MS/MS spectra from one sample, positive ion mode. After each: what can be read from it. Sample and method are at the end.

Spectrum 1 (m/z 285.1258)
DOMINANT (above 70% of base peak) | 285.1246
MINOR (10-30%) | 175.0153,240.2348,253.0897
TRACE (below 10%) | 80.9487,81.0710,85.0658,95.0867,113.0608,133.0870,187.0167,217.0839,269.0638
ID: Fragments with one fitting formula: 133.0870 C6H13O3+, 113.0608 C6H9O2+, 95.0867 C7H11+, 85.0658 C5H9O+, 81.0710 C6H9+. No formula scored well. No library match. Observed at 257 s.

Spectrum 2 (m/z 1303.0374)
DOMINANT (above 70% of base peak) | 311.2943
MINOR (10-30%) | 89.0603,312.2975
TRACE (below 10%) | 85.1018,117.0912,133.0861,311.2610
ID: Fragments with one fitting formula: 89.0603 C4H9O2+, 85.1018 C6H13+. No formula scored well. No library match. Observed at 362 s.

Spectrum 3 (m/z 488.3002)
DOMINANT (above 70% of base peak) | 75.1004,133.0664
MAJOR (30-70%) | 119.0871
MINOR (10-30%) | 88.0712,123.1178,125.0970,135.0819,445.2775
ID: Fragments with one fitting formula: 135.0819 C9H11O+, 125.0970 C8H13O+, 123.1178 C9H15+. No formula scored well. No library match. Observed at 295 s.

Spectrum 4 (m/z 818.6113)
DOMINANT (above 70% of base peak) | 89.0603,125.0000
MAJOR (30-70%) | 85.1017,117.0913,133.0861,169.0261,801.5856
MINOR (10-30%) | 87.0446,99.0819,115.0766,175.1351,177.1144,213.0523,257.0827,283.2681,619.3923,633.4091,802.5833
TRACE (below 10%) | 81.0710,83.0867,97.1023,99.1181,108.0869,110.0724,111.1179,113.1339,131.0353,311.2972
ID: Mass differences fit NH3 to 801.5856. Fragments with one fitting formula: 115.0766 C6H11O2+, 113.1339 C8H17+, 99.1181 C7H15+, 99.0819 C6H11O+, 97.1023 C7H13+, 89.0603 C4H9O2+, 87.0446 C4H7O2+, 85.1017 C6H13+, 83.0867 C6H11+, 81.0710 C6H9+. No formula scored well. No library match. Observed at 351 s.

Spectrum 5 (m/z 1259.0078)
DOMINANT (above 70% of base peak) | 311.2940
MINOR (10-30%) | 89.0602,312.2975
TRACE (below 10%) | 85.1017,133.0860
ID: Fragments with one fitting formula: 89.0602 C4H9O2+, 85.1017 C6H13+. No formula scored well. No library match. Observed at 396 s.

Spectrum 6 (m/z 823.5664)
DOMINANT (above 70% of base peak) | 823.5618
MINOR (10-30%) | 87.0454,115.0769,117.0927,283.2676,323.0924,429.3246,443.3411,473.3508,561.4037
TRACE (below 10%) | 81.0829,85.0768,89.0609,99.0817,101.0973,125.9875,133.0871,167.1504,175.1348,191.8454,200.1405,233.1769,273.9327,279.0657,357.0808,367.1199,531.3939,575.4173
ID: Fragments with one fitting formula: 133.0871 C6H13O3+, 115.0769 C6H11O2+, 101.0973 C6H13O+, 99.0817 C6H11O+, 89.0609 C4H9O2+, 87.0454 C4H7O2+, 85.0768 C4H9N2+. No formula scored well. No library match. Observed at 441 s.

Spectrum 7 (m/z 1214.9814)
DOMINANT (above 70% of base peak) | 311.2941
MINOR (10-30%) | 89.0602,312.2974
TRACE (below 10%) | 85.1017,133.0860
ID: Fragments with one fitting formula: 89.0602 C4H9O2+, 85.1017 C6H13+. No formula scored well. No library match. Observed at 433 s.

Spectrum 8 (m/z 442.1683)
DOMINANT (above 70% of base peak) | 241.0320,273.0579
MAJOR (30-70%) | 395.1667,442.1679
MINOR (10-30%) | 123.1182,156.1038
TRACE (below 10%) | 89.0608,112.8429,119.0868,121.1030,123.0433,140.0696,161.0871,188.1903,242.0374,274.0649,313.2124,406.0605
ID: Fragments with one fitting formula: 123.1182 C9H15+, 119.0868 C9H11+, 89.0608 C4H9O2+. No formula scored well. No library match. Observed at 270 s.

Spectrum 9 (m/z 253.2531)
DOMINANT (above 70% of base peak) | 81.0705 [C6H9+ (loss of C11H24O)],95.0860 [C7H11+ (loss of C10H22O)]
MAJOR (30-70%) | 83.0861 [C6H11+ (loss of C11H22O)],97.1016 [C7H13+ (loss of C10H20O)],109.1015 [C8H13+ (loss of C9H20O)],123.1170 [C9H15+ (loss of C8H18O)],173.1324
MINOR (10-30%) | 85.0653 [C5H9O+ (loss of C12H24)],85.1017 [C6H13+ (loss of C11H20O)],93.0703 [C7H9+ (loss of C10H24O)],97.0652 [C6H9O+ (loss of C11H24)],99.0809 [C6H11O+ (loss of C11H22)],107.0860 [C8H11+ (loss of C9H22O)],111.1171 [C8H15+ (loss of C9H18O)],121.1014 [C9H13+ (loss of C8H20O)],125.0962 [C8H13O+ (loss of C9H20)],127.1119 [C8H15O+ (loss of C9H18)],135.1169 [C10H15+ (loss of C7H18O)],137.1325 [C10H17+ (loss of C7H16O)],149.1324,163.1482,177.1637,195.1384,213.0369,219.2108 [C16H27+ (loss of CH6O)],225.2209 [C15H29O+ (loss of C2H4)],237.2214 [C16H29O+ (loss of CH4)],253.2527 [C17H33O+ precursor]
ID: Composition C17H33O+; not identified further. A better scan would help confirm this. Observed at 330 s.

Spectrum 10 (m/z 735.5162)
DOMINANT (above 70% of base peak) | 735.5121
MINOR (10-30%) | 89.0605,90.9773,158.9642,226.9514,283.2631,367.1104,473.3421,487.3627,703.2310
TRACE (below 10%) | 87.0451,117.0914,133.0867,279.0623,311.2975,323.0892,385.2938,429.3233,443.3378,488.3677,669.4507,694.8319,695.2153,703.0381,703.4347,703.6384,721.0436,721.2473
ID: Fragments with one fitting formula: 133.0867 C6H13O3+, 89.0605 C4H9O2+, 87.0451 C4H7O2+. No formula scored well. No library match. Observed at 464 s.

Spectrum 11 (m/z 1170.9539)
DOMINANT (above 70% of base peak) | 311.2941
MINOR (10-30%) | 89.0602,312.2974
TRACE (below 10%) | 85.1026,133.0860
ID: Fragments with one fitting formula: 89.0602 C4H9O2+, 85.1026 C6H13+. No formula scored well. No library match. Observed at 458 s.

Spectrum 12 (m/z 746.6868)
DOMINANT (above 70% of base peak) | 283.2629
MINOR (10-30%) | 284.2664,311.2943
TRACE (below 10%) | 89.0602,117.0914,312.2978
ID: Formula candidates: C44H92NO7+, score 0.64; C51H88NO2+, score 0.15. Under C44H92NO7+: fragment formulas: 311.2943 C20H39O2+, 283.2629 C18H35O2+, 117.0914 C6H13O2+. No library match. Observed at 426 s.

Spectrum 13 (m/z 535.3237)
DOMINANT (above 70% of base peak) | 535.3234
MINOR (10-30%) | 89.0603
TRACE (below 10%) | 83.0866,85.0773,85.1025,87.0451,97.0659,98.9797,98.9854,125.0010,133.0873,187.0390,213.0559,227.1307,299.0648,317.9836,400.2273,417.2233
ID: Fragments with one fitting formula: 133.0873 C6H13O3+, 97.0659 C6H9O+, 89.0603 C4H9O2+, 87.0451 C4H7O2+, 85.1025 C6H13+, 85.0773 C4H9N2+, 83.0866 C6H11+. No formula scored well. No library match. Observed at 338 s.

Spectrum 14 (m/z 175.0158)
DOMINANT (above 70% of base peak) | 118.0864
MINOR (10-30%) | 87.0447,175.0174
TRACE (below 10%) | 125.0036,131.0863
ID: Fragments with one fitting formula: 87.0447 C4H7O2+. No formula scored well. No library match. Observed at 241 s.

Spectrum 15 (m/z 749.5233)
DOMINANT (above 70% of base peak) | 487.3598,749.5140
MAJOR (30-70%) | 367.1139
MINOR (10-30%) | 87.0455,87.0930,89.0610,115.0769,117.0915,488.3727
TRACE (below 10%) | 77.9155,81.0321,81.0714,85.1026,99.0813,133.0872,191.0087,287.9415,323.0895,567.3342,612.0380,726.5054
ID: Fragments with one fitting formula: 133.0872 C6H13O3+, 99.0813 C6H11O+, 89.0610 C4H9O2+, 87.0930 C4H11N2+. No formula scored well. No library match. Observed at 439 s.

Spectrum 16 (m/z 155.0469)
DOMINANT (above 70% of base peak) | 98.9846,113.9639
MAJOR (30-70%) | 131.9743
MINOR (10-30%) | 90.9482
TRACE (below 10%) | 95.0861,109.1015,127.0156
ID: Best ion formula, uncertain: C4H12O4P+. Possibly formed in the source. Much of the strong signal is not assigned to this ion. Observed at 169 s.

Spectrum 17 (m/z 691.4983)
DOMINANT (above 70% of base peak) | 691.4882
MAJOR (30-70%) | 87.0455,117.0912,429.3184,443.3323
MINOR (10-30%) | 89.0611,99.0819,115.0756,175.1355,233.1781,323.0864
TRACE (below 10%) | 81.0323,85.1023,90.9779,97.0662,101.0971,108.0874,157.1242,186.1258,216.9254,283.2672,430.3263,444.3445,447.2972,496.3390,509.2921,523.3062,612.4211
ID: Fragments with one fitting formula: 101.0971 C6H13O+, 99.0819 C6H11O+, 97.0662 C6H9O+, 89.0611 C4H9O2+, 87.0455 C4H7O2+, 85.1023 C6H13+. No formula scored well. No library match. Observed at 442 s.

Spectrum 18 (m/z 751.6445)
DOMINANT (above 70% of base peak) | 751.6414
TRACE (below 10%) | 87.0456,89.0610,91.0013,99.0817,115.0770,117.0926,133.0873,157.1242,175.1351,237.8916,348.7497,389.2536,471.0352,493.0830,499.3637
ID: Fragments with one fitting formula: 99.0817 C6H11O+, 89.0610 C4H9O2+. No formula scored well. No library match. Observed at 429 s.

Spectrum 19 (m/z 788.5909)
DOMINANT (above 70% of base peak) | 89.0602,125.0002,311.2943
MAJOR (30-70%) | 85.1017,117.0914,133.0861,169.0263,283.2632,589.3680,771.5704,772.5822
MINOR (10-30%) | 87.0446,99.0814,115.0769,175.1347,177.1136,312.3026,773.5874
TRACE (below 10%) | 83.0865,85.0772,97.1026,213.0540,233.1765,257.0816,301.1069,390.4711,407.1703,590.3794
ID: Fragments with one fitting formula: 99.0814 C6H11O+, 97.1026 C7H13+, 89.0602 C4H9O2+, 87.0446 C4H7O2+, 85.1017 C6H13+, 85.0772 C4H9N2+, 83.0865 C6H11+. No formula scored well. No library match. Observed at 385 s.

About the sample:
Listed for the study as a whole: Homo sapiens, environmental samples
Acquired on: Orbitrap (Q-Exactive)
Preparation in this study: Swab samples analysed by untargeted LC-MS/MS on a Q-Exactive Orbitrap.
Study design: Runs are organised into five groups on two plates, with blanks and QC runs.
Material: swab
